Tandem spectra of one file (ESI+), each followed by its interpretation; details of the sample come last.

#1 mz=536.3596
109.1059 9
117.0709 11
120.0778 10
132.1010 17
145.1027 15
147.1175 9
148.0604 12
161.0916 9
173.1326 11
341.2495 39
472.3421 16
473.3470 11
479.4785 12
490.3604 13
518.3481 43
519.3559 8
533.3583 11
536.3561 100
Tentative composition C30H50NO7+. A better scan would help confirm this. Observed at 261 s.

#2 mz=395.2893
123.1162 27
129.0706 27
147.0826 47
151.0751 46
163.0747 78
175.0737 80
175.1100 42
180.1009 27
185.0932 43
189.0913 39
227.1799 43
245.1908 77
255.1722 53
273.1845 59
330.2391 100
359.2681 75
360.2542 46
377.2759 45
Tentative composition C22H39N2O4+. The call may need more than this one scan. Observed at 283 s.

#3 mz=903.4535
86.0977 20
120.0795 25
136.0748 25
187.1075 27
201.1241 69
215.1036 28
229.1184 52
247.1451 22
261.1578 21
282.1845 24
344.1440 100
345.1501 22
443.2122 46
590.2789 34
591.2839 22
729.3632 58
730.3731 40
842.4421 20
Unassigned. Observed at 286 s.

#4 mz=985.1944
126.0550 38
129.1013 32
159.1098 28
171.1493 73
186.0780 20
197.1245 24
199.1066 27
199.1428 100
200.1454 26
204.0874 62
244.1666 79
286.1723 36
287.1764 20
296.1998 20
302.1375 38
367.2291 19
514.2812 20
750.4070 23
Small ions: 171.1493 C9H19N2O+, 126.0550 C6H8NO2+. Observed at 253 s.

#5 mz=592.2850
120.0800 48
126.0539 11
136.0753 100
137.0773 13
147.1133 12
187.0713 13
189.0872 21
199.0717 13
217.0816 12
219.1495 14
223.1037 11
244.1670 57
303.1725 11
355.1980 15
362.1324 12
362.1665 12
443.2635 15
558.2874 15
Small ions: 136.0753 C8H10NO+, 120.0800 C8H10N+. Observed at 180 s.

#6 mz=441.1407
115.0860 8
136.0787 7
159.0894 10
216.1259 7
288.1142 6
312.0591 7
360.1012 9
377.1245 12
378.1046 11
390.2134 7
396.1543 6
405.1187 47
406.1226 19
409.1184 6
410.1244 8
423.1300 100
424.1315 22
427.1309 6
Tentative formulas, best first: C19H23F2N4O4S+ 0.09. Losses from the precursor: H2O to 423.1300, 2 H2O to 405.1187, CH2O2 + H2O to 377.1245. Small ions: 115.0860 C5H11N2O+. Observed at 190 s.

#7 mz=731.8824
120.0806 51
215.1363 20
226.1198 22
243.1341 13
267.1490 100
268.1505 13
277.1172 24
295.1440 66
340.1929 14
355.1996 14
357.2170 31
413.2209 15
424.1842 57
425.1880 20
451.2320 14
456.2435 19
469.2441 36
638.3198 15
Small ions: 120.0806 C8H10N+. Observed at 220 s.

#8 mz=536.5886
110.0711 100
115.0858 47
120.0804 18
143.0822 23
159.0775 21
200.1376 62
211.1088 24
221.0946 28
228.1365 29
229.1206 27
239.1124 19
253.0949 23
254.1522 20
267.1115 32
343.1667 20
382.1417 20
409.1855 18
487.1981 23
Small ions: 120.0804 C8H10N+, 115.0858 C5H11N2O+, 110.0711 C5H8N3+. Observed at 195 s.

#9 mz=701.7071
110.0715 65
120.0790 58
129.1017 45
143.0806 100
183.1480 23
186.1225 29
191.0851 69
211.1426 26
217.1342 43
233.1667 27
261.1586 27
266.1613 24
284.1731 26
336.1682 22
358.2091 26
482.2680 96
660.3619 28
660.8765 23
Small ions: 143.0806 C6H11N2O2+, 129.1017 C6H13N2O+. Observed at 278 s.

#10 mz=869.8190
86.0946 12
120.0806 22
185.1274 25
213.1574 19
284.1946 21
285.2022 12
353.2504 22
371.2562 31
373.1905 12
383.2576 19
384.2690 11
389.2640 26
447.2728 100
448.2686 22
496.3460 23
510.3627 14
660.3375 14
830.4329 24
Small ions: 120.0806 C8H10N+. Observed at 255 s.

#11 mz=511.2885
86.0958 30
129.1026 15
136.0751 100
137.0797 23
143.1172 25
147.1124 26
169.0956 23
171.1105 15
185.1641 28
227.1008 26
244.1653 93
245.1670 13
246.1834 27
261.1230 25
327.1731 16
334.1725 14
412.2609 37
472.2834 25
Small ions: 147.1124 C6H15N2O2+, 136.0751 C8H10NO+, 129.1026 C6H13N2O+, 86.0958 C5H12N+. Observed at 194 s.

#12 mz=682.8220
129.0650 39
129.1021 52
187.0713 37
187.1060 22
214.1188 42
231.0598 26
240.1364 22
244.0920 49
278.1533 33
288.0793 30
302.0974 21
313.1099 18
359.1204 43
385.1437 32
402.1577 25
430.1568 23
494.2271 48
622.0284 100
Small ions: 129.1021 C6H13N2O+, 129.0650 C5H9N2O2+. Observed at 193 s.

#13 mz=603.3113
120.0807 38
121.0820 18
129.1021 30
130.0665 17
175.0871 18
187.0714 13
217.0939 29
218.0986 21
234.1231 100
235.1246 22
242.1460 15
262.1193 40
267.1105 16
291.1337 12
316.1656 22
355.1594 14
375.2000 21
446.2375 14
Small ions: 129.1021 C6H13N2O+, 120.0807 C8H10N+. Observed at 196 s.

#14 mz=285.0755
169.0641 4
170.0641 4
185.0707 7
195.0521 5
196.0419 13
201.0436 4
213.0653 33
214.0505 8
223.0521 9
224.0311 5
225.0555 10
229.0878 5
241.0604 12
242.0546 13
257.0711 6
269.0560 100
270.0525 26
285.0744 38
Tentative composition C16H13O5+. Some main peaks are unassigned, so the spectrum may be mixed. Observed at 242 s.

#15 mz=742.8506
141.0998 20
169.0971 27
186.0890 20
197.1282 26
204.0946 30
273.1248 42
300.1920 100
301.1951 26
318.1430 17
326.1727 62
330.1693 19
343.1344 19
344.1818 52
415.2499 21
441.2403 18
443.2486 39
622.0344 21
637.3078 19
Small ions: 169.0971 C8H13N2O2+. Observed at 210 s.

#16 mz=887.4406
175.1191 39 C6H15N4O2+
200.1420 74 C14H18N+
228.1301 47 C5H18N5O5+
258.1083 63
279.1325 45 C14H19N2O4+
339.1696 66 C20H23N2O3+
371.1880 68
386.1743 40
403.2280 50
442.2303 35
468.2093 100
485.2407 40
581.3062 57
599.3262 48
652.3293 40
669.3729 59
670.3561 42
878.4473 38
Tentative composition C44H59N10O10+. Another ion of the same compound would help confirm this. Observed at 202 s.

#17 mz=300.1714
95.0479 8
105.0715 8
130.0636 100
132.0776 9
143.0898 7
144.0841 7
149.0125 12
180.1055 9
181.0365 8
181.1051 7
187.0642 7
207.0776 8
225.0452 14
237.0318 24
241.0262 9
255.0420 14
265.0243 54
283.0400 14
Tentative composition C17H22N3O2+. A better scan would help confirm this. Some main peaks are unassigned, so the spectrum may be mixed. Observed at 228 s.

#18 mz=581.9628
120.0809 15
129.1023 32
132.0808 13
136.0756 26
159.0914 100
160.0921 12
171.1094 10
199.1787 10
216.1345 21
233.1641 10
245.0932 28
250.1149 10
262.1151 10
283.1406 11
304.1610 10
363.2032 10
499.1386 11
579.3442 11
Small ions: 159.0914 C10H11N2+, 136.0756 C8H10NO+, 132.0808 C9H10N+, 129.1023 C6H13N2O+, 120.0809 C8H10N+. Observed at 227 s.

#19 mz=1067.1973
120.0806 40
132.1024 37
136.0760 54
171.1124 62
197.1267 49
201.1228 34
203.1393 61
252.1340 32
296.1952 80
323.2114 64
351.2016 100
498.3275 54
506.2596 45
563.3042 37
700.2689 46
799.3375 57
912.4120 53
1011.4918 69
Small ions: 171.1124 C8H15N2O2+, 136.0760 C8H10NO+, 120.0806 C8H10N+. Observed at 271 s.

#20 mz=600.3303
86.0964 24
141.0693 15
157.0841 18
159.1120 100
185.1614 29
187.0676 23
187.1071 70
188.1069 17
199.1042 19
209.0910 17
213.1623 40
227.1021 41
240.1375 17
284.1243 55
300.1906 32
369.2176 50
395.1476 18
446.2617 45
Small ions: 141.0693 C11H9+, 86.0964 C5H12N+. Observed at 187 s.

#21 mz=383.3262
93.0709 14
97.0927 7
105.0718 10
110.1038 8
126.0924 10
149.1317 8 C11H17+
189.1696 8
200.1029 6
209.1385 6
222.0178 7
242.1092 7
247.1528 7
330.2795 24 C22H36NO+ (loss of 2 H2O + NH3)
347.0295 8
348.2890 100 C22H38NO2+ (loss of H2O + NH3)
349.2916 10
365.3155 48 C22H41N2O2+ (loss of H2O)
381.2516 7
Tentative composition C22H43N2O3+. Observed at 292 s.

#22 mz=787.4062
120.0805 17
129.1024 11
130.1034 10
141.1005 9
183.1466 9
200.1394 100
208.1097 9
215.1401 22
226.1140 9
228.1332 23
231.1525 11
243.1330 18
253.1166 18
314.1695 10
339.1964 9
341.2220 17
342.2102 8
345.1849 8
Small ions: 129.1024 C6H13N2O+, 120.0805 C8H10N+. Observed at 252 s.

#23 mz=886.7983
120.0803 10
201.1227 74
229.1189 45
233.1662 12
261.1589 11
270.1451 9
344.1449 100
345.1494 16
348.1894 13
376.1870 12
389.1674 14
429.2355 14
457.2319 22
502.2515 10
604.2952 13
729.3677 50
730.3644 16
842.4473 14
Small ions: 120.0803 C8H10N+. Observed at 273 s.

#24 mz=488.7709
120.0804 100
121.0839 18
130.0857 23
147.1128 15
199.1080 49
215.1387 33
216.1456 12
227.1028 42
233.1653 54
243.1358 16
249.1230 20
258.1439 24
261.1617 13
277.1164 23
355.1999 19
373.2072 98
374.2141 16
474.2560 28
Small ions: 147.1128 C6H15N2O2+, 130.0857 C6H12NO2+, 120.0804 C8H10N+. Observed at 198 s.

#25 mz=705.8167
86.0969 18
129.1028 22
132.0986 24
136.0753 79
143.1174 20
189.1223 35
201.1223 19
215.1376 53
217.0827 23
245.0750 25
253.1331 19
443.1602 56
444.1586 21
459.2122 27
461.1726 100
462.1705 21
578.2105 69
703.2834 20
Small ions: 143.1174 C7H15N2O+, 136.0753 C8H10NO+. Observed at 216 s.

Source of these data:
Sample origin: Mus musculus
MS platform: impact
Study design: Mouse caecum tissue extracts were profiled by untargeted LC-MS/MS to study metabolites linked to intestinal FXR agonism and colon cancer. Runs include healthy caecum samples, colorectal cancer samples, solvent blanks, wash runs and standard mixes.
Health: healthy
Material: caecum tissue
Method: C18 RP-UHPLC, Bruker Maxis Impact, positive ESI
Extract: methanol-water (1:1)
Title: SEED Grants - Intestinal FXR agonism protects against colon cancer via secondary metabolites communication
Keywords: SEED Grants, Mouse, GNPS, Metabolomics
